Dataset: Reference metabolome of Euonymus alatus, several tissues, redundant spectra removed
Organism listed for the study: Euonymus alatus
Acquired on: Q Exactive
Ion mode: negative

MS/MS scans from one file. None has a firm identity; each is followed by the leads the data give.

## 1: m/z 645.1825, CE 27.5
strong (>30%): 295.097 [C18H15O4-]
medium (5-30%): 96.993 [C4HO3-] 115.055 [C9H7-] 147.045 [C9H7O2-] 233.097 [C17H13O-] 277.087 [C18H13O3-] 296.101
Interpretation: C31H33O15-; most likely C31H34O15 as [M-H]-. No structure assigned. Confidence 0.74.

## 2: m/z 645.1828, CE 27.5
strong (>30%): 295.097 [C18H15O4-]
medium (5-30%): 147.045 [C9H7O2-] 207.118 [C16H15-] 233.097 [C17H13O-] 251.108 [C17H15O2-] 296.100
weak (<5%): 59.014 [C2H3O2-] 61.988 72.993 [C2HO3-] 87.009 [C3H3O3-]
Interpretation: C31H33O15-; most likely C31H34O15 as [M-H]-. No structure assigned. Confidence 0.74.

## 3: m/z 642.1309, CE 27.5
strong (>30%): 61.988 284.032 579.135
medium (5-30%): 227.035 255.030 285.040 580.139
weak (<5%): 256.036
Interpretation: No annotation.

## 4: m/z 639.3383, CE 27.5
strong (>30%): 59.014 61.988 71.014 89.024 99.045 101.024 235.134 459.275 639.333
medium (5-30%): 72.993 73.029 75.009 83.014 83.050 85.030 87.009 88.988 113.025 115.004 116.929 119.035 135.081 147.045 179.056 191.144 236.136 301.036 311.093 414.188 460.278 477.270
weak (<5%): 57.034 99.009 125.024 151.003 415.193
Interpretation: Mass differences fit C6H12O6 to 459.275. Small ions: 115.004 C4H3O4-, 113.025 C5H5O3-, 101.024 C4H5O3-, 99.045 C5H7O2-, 89.024 C3H5O3-, 87.009 C3H3O3-, 85.030 C4H5O2-, 83.050 C5H7O-, 83.014 C4H3O2-, 75.009 C2H3O3-, 73.029 C3H5O2-, 72.993 C2HO3-, 71.014 C3H3O2-, 59.014 C2H3O2-. Commonly read as 113.025 (hexuronic acid or hexose fragment), 89.024 (lactate), though other structures fit. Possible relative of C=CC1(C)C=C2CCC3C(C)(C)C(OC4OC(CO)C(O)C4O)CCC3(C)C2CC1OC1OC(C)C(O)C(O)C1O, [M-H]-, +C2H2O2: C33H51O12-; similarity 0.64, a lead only.

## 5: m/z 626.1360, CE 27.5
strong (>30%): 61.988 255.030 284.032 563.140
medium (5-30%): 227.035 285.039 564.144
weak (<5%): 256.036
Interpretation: Unknown.

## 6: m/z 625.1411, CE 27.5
strong (>30%): 287.020 315.014 462.080 625.140 [C27H29O17- (precursor)]
medium (5-30%): 151.004 259.024 271.025 316.020 317.030 [C15H9O8-] 463.086
weak (<5%): 59.014 [C2H3O2-] 61.988 243.030 [C13H7O5-] 345.110
Interpretation: C27H29O17-; most likely C27H30O17 as [M-H]-. No structure assigned. Confidence 0.98.
Possible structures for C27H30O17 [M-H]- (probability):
- CC1OC(Oc2c(-c3cc(O)c(O)c(O)c3)oc3cc(OC4OC(CO)C(O)C(O)C4O)cc(O)c3c2=O)C(O)C(O)C1O, p=0.10
- CC1OC(Oc2cc(O)c3c(=O)c(OC4OC(CO)C(O)C(O)C4O)c(-c4cc(O)c(O)c(O)c4)oc3c2)C(O)C(O)C1O (in silico), p=0.03
- none of these, p=0.87

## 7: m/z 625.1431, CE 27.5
strong (>30%): 271.025 299.020 301.035 [C15H9O7-] 463.088 [C21H19O12-] 625.141 [C27H29O17- (precursor)]
medium (5-30%): 151.004 300.026 462.080 [C21H18O12-•]
Interpretation: [M-H]- of C27H30O17; a weak lead is q-Gal-glu, O=c1c(OC2OC(CO)C(O)C(O)C2O)c(-c2ccc(O)c(O)c2)oc2cc(OC3OC(CO)C(O)C(O)C3O)cc(O)c12 or something close to it. Likely class: Flavonoids. Confidence 0.65.
Possible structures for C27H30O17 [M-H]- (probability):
- q-Gal-glu, O=c1c(OC2OC(CO)C(O)C(O)C2O)c(-c2ccc(O)c(O)c2)oc2cc(OC3OC(CO)C(O)C(O)C3O)cc(O)c12, p=0.65
- COC1OC(Oc2cc(O)c3c(=O)c(OC4OC(CO)C(O)C(O)C4O)c(-c4ccc(O)c(O)c4)oc3c2)C(O)C(O)C1O, p=0.04
- none of these, p=0.31

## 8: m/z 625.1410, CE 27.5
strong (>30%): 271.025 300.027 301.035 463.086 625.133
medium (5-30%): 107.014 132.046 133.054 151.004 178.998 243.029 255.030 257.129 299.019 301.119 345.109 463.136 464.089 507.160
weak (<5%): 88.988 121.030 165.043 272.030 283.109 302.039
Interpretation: [M-H]- of C27H30O17; probably Quercetin-3,4'-O-di-beta-glucoside, O=c1c(OC2OC(CO)C(O)C(O)C2O)c(-c2ccc(OC3OC(CO)C(O)C(O)C3O)c(O)c2)oc2cc(O)cc(O)c12 or a near isomer.

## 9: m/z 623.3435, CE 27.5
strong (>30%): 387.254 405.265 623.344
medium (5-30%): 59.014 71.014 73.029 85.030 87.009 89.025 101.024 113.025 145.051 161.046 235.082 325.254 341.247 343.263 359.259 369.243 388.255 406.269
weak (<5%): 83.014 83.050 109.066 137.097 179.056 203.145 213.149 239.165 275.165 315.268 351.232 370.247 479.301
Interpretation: Small ions: 113.025 C5H5O3-, 101.024 C4H5O3-, 89.025 C3H5O3-, 87.009 C3H3O3-, 85.030 C4H5O2-, 83.014 C4H3O2-, 73.029 C3H5O2-, 71.014 C3H3O2-, 59.014 C2H3O2-. Commonly read as 89.025 (lactate), though other structures fit.

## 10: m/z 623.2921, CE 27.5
strong (>30%): 59.014 [C2H3O2-] 71.014 [C3H3O2-] 133.030 [C8H5O2-] 161.024 [C9H5O3-] 443.228 [C22H35O9-] 623.293 [C28H47O15- (precursor)]
medium (5-30%): 61.988 73.029 [C3H5O2-] 83.014 [C4H3O2-] 85.030 [C4H5O2-] 87.009 [C3H3O3-] 89.024 [C3H5O3-] 95.014 [C5H3O2-] 101.024 [C4H5O3-] 113.025 [C5H5O3-] 119.035 [C4H7O4-] 135.045 [C8H7O2-] 299.021 314.042 329.028 389.161 444.232 461.164
weak (<5%): 72.993 [C2HO3-] 162.028 223.061 [C11H11O5-] 477.102
Interpretation: C28H47O15-; most likely C28H48O15 as [M-H]-. No structure assigned. Confidence 0.77.

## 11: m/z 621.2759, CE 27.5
strong (>30%): 59.014 [C2H3O2-]
medium (5-30%): 69.034 [C4H5O-] 71.014 [C3H3O2-] 72.993 [C2HO3-] 73.029 [C3H5O2-] 85.029 [C4H5O2-] 87.009 [C3H3O3-] 89.024 [C3H5O3-] 99.009 [C4H3O3-] 101.025 [C4H5O3-] 113.024 [C5H5O3-] 119.050 [C8H7O-] 135.030 [C4H7O5-] 161.045 [C6H9O5-] 163.040 165.040 [C5H9O6-] 166.027 181.050 [C9H9O4-] 417.156 435.221 473.145 517.265 535.279 [C25H43O12- (loss of C3H2O3)]
weak (<5%): 95.014 [C5H3O2-] 105.019 [C3H5O4-] 185.009 [C7H5O6-] 311.094 [C18H15O5-]
Interpretation: C28H45O15-; most likely C28H46O15 as [M-H]-. No structure assigned. Confidence 0.71.

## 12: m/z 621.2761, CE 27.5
strong (>30%): 59.014 [C2H3O2-] 71.014 [C3H3O2-] 89.025 [C3H5O3-] 441.213 [C22H33O9-] 621.276 [C28H45O15- (precursor)]
medium (5-30%): 61.988 72.993 [C2HO3-] 73.029 [C3H5O2-] 85.030 [C4H5O2-] 87.009 [C3H3O3-] 101.024 [C4H5O3-] 113.024 [C5H5O3-] 119.035 [C4H7O4-] 135.983 161.045 [C6H9O5-] 442.217 517.264 535.274 561.288
weak (<5%): 83.014 [C4H3O2-] 88.988 [C2HO4-] 111.009 [C5H3O3-] 135.030 [C4H7O5-] 193.050 [C10H9O4-] 261.149 518.268 579.299
Interpretation: C28H45O15-; most likely C28H46O15 as [M-H]-. No structure assigned. Confidence 0.72.

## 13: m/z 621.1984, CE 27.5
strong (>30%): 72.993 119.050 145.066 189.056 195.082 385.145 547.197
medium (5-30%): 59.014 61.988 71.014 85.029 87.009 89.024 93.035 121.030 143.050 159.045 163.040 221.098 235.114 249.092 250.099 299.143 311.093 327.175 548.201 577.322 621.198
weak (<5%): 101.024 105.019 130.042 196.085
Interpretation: Small ions: 93.035 C6H5O-, 89.024 C3H5O3-, 87.009 C3H3O3-, 85.029 C4H5O2-, 72.993 C2HO3-, 71.014 C3H3O2-, 59.014 C2H3O2-.

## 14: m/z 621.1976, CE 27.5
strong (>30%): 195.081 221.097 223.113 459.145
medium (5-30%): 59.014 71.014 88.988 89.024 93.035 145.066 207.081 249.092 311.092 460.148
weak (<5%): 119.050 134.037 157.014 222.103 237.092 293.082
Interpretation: Mass differences fit C6H10O5 to 459.145. Small ions: 93.035 C6H5O-, 89.024 C3H5O3-, 71.014 C3H3O2-, 59.014 C2H3O2-. Commonly read as 93.035 (phenolate), though other structures fit.

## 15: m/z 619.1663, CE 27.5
strong (>30%): 255.030 283.025 285.040 [C15H9O6-] 431.098 619.166 [C29H31O15- (precursor)]
medium (5-30%): 227.035 [C13H7O4-] 284.030 286.044 430.090
weak (<5%): 432.100
Interpretation: [M-H]- of C29H32O15; a weak lead is CC(=O)OC1C(Oc2c(-c3ccc(O)cc3)oc3cc(OC4OC(C)C(O)C(O)C4O)cc(O)c3c2=O)OC(C)C(O)C1O or something close to it. Confidence 0.53.
Possible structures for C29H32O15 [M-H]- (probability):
- CC(=O)OC1C(Oc2c(-c3ccc(O)cc3)oc3cc(OC4OC(C)C(O)C(O)C4O)cc(O)c3c2=O)OC(C)C(O)C1O, p=0.08
- CC(=O)OC1C(O)C(C)OC(Oc2c(-c3ccc(O)cc3)oc3cc(OC4OC(C)C(O)C(O)C4O)cc(O)c3c2=O)C1O, p=0.05
- CC(=O)OC1C(C)OC(Oc2c(-c3ccc(O)cc3)oc3cc(OC4OC(C)C(O)C(O)C4O)cc(O)c3c2=O)C(O)C1O, p=0.04
- none of these, p=0.83

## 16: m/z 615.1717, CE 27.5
strong (>30%): 127.004 [C5H3O4-] 147.045 [C9H7O2-] 295.098 [C18H15O4-]
medium (5-30%): 71.014 [C3H3O2-] 87.009 [C3H3O3-] 99.009 [C4H3O3-] 111.009 [C5H3O3-] 129.019 [C5H5O4-] 157.014 [C6H5O5-] 169.014 [C7H5O5-] 199.025 [C8H7O6-] 207.117 229.035 251.108 [C17H15O2-] 296.101 319.067 [C12H15O10-]
weak (<5%): 70.048 72.993 [C2HO3-] 175.024 [C6H7O6-] 233.097
Interpretation: Tentative composition C30H31O14-. Confidence 0.76.
